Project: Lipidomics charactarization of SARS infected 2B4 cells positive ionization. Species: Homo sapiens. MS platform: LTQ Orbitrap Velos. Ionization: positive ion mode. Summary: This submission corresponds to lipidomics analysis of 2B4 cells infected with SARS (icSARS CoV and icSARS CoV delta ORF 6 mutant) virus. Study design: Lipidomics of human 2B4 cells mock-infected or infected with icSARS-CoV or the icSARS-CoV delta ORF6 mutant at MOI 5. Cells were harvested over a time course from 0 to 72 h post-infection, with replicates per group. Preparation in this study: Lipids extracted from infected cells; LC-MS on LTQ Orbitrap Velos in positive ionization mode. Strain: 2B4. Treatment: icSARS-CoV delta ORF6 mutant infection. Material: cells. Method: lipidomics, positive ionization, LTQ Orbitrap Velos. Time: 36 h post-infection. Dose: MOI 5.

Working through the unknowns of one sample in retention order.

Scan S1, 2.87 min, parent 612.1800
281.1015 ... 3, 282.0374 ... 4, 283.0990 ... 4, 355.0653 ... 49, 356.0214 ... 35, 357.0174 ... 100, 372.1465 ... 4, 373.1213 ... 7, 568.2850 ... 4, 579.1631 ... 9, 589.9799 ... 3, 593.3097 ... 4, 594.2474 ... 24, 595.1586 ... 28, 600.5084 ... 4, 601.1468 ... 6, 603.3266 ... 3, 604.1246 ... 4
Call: Reads as siloxane background ion. This scan alone may not settle the call.

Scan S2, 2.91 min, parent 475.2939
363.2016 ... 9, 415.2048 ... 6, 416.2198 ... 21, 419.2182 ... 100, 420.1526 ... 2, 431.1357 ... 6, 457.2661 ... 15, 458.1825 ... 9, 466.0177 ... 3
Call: Best ion formula, uncertain: C28H44O4P+. This scan alone may not settle the call. Some main peaks are unassigned, so the spectrum may be mixed.

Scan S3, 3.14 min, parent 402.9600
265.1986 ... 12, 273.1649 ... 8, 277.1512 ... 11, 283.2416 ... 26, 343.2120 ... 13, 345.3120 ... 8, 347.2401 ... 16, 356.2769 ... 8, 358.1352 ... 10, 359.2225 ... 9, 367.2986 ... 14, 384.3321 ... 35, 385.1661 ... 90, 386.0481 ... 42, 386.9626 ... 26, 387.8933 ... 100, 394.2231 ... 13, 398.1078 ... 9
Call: Reads as inorganic or metal-containing ion. This scan alone may not settle the call.

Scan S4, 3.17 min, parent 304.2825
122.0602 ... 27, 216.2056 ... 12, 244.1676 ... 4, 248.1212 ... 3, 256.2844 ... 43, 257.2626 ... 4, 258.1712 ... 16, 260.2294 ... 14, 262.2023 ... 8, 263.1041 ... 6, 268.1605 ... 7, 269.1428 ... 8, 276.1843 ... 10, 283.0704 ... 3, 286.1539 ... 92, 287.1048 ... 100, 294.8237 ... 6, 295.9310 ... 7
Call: The ion is C17H38NO3+. This scan alone may not settle the call. Some main peaks are unassigned, so the spectrum may be mixed.

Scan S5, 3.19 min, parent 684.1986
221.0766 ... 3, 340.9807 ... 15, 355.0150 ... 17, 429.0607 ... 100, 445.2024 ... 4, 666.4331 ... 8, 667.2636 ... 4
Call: Reads as siloxane background ion. This scan alone may not settle the call.

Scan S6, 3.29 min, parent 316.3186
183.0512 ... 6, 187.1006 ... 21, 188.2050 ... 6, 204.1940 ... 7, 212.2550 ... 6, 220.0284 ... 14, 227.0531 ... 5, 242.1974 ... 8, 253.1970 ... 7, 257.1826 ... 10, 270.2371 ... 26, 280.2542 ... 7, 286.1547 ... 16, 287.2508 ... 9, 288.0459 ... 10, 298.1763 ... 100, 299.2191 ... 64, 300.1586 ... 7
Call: Best ion formula, uncertain: C19H42NO2+. Some main peaks are unassigned, so the spectrum may be mixed.

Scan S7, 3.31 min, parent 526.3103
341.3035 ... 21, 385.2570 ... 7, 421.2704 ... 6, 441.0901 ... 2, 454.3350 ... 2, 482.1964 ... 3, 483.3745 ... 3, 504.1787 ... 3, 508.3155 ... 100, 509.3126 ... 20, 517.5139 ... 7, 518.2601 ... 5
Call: Best ion formula, uncertain: C24H49NO9P+. Some main peaks are unassigned, so the spectrum may be mixed.

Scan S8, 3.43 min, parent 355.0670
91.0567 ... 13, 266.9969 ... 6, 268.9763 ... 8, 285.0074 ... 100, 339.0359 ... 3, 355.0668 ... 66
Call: Reads as siloxane background ion.

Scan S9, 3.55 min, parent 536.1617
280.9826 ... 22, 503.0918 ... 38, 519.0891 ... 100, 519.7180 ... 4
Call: Reads as siloxane background ion. This scan alone may not settle the call.

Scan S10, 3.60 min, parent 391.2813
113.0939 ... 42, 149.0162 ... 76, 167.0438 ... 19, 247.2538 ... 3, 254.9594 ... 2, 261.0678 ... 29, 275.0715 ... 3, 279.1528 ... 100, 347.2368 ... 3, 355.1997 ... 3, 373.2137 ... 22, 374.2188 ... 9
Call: Best ion formula, uncertain: C24H39O4+. This scan alone may not settle the call. Some main peaks are unassigned, so the spectrum may be mixed.

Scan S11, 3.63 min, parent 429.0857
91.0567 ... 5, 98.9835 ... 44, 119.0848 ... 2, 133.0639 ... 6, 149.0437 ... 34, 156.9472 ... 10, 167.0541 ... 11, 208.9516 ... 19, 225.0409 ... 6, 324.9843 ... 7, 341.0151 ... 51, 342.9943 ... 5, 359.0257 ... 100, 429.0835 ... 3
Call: Reads as siloxane background ion.

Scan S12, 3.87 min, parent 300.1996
97.9199 ... 4, 112.0832 ... 4, 133.0850 ... 100 "C6H13O3+ (piece *CCOCCOCCO)", 156.9471 ... 56, 177.1101 ... 25, 195.1213 ... 12 "C8H19O5+ (piece *OCCOCCOCCOCCO)", 223.0619 ... 22, 226.0418 ... 6, 239.1472 ... 10 "C10H23O6+ (piece *OCCOCCOCCOCCOCCO)", 241.0719 ... 8, 253.0948 ... 5, 283.1730 ... 65 "C12H27O7+ loss of NH3", 286.0822 ... 9
Call: [M+NH4]+ of C12H26O7, probably Hexaethylene glycol, OCCOCCOCCOCCOCCOCCO. This scan alone may not settle the call.
Ranked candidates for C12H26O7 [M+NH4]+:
Hexaethylene glycol, OCCOCCOCCOCCOCCOCCO: 0.75
none of these: 0.25

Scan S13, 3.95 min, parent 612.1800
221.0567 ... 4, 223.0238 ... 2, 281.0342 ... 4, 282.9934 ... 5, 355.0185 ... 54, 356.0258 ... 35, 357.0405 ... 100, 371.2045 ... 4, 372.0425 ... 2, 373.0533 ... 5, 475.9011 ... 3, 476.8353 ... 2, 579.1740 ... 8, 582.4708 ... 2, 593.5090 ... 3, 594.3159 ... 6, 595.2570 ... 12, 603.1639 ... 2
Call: Reads as siloxane background ion. This scan alone may not settle the call.

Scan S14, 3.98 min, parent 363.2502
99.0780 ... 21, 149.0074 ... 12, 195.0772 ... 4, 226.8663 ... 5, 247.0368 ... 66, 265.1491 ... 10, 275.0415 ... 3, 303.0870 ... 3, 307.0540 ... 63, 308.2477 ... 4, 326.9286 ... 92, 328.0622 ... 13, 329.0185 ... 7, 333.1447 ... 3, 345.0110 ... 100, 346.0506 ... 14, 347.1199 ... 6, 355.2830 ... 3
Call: Best ion formula, uncertain: C22H35O4+. This scan alone may not settle the call. Some main peaks are unassigned, so the spectrum may be mixed.

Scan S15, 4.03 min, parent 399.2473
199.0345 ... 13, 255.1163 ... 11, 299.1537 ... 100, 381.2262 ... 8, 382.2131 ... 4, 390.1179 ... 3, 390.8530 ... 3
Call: Best ion formula, uncertain: C18H40O7P+. Some main peaks are unassigned, so the spectrum may be mixed.

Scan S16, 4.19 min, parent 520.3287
133.0850 ... 100 "C6H13O3+ (piece *CCOCCOCCO)", 154.1449 ... 6, 177.1105 ... 21 "C8H17O4+ (piece *CCOCCOCCOCCO)", 184.0719 ... 12 "C9H12O4+•", 219.0919 ... 7, 241.2356 ... 6, 256.9146 ... 6, 291.8922 ... 7, 298.8777 ... 13, 366.9937 ... 6, 416.0295 ... 5, 441.4794 ... 5, 460.9442 ... 9, 499.4532 ... 7
Call: [M+NH4]+ of C22H46O12, probably undecaethylene glycol, OCCOCCOCCOCCOCCOCCOCCOCCOCCOCCOCCO. Likely class: Organooxygen compounds.
Ranked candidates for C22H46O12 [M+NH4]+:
undecaethylene glycol, OCCOCCOCCOCCOCCOCCOCCOCCOCCOCCOCCO: 0.76
CCOC(O)COCCOCCOCCOCCOCCOCCOCCOCCOCCO: 0.05
none of these: 0.19

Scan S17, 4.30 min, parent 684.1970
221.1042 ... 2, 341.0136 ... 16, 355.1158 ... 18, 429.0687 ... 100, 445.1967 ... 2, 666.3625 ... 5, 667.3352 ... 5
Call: Reads as siloxane background ion. This scan alone may not settle the call.

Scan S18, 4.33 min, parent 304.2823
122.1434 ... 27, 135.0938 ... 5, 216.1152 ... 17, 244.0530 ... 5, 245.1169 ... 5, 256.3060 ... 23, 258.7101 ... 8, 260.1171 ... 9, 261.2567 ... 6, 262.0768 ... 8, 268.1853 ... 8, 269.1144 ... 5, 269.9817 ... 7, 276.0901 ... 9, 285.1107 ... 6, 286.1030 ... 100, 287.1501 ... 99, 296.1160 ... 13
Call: The ion is C17H38NO3+. This scan alone may not settle the call. Some main peaks are unassigned, so the spectrum may be mixed.

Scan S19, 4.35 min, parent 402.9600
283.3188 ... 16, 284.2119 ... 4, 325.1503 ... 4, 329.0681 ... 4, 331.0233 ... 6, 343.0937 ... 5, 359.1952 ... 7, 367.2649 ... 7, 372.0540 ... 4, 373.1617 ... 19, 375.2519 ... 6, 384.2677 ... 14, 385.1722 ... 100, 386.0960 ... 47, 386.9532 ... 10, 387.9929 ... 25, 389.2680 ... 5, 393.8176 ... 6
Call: Reads as inorganic or metal-containing ion. This scan alone may not settle the call.

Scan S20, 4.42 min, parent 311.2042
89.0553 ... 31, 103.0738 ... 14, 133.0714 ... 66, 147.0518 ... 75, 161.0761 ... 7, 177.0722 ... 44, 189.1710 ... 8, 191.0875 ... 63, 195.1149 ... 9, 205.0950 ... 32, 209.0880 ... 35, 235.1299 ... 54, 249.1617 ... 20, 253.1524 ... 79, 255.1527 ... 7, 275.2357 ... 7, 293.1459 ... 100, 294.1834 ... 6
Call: Best ion formula, uncertain: C14H31O7+. This scan alone may not settle the call. Some main peaks are unassigned, so the spectrum may be mixed.

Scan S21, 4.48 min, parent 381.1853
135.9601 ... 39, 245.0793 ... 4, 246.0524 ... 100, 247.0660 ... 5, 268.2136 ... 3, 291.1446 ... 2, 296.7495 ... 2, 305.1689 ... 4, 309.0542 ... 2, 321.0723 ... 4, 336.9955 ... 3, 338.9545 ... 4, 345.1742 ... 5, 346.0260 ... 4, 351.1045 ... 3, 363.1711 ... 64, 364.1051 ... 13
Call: The ion is C16H25N6O5+. This scan alone may not settle the call.

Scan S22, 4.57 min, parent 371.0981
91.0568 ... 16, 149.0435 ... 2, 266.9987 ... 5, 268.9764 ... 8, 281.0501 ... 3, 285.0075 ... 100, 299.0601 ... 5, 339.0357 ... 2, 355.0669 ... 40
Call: Reads as siloxane background ion. This scan alone may not settle the call.

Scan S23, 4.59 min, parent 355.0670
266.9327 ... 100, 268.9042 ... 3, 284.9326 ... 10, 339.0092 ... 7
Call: Reads as inorganic or metal-containing ion.

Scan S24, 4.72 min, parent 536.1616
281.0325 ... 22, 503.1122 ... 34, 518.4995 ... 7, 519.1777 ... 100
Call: Reads as siloxane background ion. This scan alone may not settle the call.

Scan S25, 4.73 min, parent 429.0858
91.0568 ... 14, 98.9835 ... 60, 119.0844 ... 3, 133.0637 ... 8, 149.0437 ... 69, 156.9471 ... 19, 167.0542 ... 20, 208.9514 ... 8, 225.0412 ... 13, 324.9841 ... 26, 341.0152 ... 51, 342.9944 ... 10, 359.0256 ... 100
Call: Reads as siloxane background ion.
